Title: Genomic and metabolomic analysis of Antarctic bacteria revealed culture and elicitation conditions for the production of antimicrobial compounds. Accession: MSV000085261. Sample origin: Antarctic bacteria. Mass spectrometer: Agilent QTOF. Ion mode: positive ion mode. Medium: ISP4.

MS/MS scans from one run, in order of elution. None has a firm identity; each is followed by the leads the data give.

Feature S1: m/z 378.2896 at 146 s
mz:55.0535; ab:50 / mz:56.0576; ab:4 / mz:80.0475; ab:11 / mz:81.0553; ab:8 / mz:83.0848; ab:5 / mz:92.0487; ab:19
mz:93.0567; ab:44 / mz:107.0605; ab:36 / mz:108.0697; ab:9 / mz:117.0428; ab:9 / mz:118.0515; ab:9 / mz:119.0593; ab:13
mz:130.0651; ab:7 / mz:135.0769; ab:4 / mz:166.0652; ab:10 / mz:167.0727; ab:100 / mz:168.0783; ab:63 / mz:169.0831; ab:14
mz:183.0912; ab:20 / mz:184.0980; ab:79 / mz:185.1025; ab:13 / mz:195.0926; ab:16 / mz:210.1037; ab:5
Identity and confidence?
Fragments with one fitting formula: 130.0651 C9H8N+, 83.0848 C6H11+, 55.0535 C4H7+.

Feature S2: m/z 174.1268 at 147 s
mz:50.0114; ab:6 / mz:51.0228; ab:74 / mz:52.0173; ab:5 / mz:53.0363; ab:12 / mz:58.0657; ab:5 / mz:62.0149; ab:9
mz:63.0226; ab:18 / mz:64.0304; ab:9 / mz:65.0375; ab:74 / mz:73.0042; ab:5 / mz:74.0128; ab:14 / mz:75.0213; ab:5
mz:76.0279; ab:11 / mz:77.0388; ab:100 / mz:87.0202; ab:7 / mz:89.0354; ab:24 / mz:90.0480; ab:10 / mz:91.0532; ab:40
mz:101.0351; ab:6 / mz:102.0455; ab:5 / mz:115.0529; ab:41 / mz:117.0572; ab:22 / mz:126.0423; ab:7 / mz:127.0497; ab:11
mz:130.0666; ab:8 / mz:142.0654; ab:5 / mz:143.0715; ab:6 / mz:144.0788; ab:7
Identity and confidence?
[M+H]+ of C12H15N; best candidate, uncertain: 2,2,4-Trimethyl-1,2-dihydroquinoline, CC1=CC(C)(C)Nc2ccccc21. Confidence 0.55.
Fragment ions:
51.0228 = C4H3+
52.0173 = C3H2N+
58.0657 = C3H8N+
63.0226 = C5H3+
65.0375 = C5H5+
77.0388 = C6H5+ (loss of C6H11N)
91.0532 = C7H7+ (loss of C5H9N)
115.0529 = C9H7+ (loss of C3H9N)
144.0788 = C10H10N+ (loss of C2H6)
Structure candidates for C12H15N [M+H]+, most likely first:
55% 2,2,4-Trimethyl-1,2-dihydroquinoline, CC1=CC(C)(C)Nc2ccccc21
45% not listed

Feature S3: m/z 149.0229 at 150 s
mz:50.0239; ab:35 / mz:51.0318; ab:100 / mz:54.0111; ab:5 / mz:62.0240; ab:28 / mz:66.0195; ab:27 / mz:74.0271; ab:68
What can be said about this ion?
Tentative composition C8H5O3+. Much of the strong signal is not assigned to this ion.

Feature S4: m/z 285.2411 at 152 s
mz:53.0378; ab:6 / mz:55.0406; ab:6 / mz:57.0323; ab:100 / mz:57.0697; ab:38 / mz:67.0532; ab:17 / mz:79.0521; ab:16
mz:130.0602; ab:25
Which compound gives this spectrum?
Tentative composition C17H33O3+. Confidence 0.68.
Fragment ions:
53.0378 = C4H5+
57.0323 = C3H5O+
57.0697 = C4H9+
67.0532 = C5H7+

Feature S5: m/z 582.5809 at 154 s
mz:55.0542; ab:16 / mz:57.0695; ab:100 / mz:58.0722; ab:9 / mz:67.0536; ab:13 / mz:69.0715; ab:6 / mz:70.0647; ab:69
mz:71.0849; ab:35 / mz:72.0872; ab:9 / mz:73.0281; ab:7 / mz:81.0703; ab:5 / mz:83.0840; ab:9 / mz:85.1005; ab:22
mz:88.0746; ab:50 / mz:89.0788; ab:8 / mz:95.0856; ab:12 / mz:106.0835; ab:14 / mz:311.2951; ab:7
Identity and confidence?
Formula candidates: C37H76NO3+ (score 0.73, explains 74%). The first would be C37H75NO3 as [M+H]+. Assuming C37H76NO3+: assigned ions: 311.2951 C20H39O2+, 95.0856 C7H11+, 88.0746 C4H10NO+, 85.1005 C6H13+, 83.0840 C6H11+, 81.0703 C6H9+, 73.0281 C3H5O2+, 71.0849 C5H11+, 70.0647 C4H8N+, 67.0536 C5H7+, 57.0695 C4H9+, 55.0542 C4H7+.

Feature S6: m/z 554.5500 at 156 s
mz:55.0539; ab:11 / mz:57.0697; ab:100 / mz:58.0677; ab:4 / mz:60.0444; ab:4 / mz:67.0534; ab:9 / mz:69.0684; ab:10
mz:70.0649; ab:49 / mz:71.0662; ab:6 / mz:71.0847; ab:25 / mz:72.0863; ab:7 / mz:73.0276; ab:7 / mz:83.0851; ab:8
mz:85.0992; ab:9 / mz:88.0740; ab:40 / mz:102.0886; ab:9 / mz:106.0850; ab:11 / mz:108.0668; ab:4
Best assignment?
Tentative composition C35H72NO3+. Confidence 0.88.
Fragment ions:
55.0539 = C4H7+
57.0697 = C4H9+
67.0534 = C5H7+
69.0684 = C5H9+
71.0847 = C5H11+
73.0276 = C3H5O2+
83.0851 = C6H11+

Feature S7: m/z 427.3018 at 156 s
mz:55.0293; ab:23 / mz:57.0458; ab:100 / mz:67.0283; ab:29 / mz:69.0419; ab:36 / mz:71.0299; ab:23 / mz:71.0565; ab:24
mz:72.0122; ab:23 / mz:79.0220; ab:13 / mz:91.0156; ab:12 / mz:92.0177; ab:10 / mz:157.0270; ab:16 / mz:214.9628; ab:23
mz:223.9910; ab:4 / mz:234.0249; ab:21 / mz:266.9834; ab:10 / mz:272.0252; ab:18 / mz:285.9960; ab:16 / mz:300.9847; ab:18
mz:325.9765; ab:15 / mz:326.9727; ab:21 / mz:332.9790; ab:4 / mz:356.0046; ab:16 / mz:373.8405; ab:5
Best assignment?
Fragments with one fitting formula: 67.0283 C3H3N2+, 57.0458 C2H5N2+, 55.0293 C2H3N2+.

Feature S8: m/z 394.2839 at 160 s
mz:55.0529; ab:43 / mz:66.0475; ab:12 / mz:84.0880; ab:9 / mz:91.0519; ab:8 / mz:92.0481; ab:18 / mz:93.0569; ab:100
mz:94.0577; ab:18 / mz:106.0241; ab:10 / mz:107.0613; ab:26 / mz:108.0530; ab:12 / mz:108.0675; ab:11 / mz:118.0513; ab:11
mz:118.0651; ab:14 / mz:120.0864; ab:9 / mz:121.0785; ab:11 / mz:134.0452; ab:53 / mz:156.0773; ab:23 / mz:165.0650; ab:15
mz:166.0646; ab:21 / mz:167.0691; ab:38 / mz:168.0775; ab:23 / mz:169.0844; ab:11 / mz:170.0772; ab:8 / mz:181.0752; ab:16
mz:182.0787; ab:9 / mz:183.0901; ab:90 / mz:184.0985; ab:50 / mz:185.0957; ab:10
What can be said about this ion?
Fragments with one fitting formula: 118.0651 C8H8N+, 55.0529 C4H7+.

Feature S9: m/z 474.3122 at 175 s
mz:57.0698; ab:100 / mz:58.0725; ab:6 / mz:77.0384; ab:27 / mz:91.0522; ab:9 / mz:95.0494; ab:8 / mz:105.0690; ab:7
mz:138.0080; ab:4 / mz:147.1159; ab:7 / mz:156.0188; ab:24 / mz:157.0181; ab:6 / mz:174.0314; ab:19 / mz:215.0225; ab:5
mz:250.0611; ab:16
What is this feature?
Tentative composition C28H45NO3P+. Confidence 0.79.
Fragment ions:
57.0698 = C4H9+
77.0384 = C6H5+
105.0690 = C8H9+
147.1159 = C11H15+
174.0314 = C6H9NO3P+
250.0611 = C12H13NO3P+
Structure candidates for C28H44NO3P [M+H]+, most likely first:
15% CC(C)(C)c1ccc(OP(N)(=O)Oc2ccc(C(C)(C)C)cc2C(C)(C)C)c(C(C)(C)C)c1 (in silico)
85% not listed

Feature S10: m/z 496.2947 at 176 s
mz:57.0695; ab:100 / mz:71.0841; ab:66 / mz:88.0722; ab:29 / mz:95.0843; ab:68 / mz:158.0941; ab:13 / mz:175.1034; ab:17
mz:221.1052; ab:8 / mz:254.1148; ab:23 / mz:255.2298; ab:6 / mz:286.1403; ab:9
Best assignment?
Tentative composition C28H44NNaO3P+. This ion alone may not settle the call. Confidence 0.78.
Fragment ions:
57.0695 = C4H9+
71.0841 = C5H11+
158.0941 = C9H13NNa+

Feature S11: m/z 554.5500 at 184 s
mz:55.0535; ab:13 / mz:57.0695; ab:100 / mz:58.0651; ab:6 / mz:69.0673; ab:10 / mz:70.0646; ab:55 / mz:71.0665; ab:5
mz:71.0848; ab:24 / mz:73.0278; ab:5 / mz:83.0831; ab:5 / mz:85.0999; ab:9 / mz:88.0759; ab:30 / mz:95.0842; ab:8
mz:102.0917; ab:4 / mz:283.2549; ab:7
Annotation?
Tentative composition C35H72NO3+. Confidence 0.88.
Fragment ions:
55.0535 = C4H7+
57.0695 = C4H9+
71.0848 = C5H11+
73.0278 = C3H5O2+
85.0999 = C6H13+
95.0842 = C7H11+

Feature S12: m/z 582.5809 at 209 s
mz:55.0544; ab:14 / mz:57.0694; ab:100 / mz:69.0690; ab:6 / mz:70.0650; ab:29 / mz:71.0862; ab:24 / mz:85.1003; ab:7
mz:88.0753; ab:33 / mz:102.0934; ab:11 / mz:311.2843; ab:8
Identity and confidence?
Formula candidates: C37H76NO3+ (score 0.79, explains 72%). The first would be C37H75NO3 as [M+H]+. Assuming C37H76NO3+: peaks explained: 88.0753 C4H10NO+, 85.1003 C6H13+, 71.0862 C5H11+, 70.0650 C4H8N+, 69.0690 C5H9+, 57.0694 C4H9+, 55.0544 C4H7+.
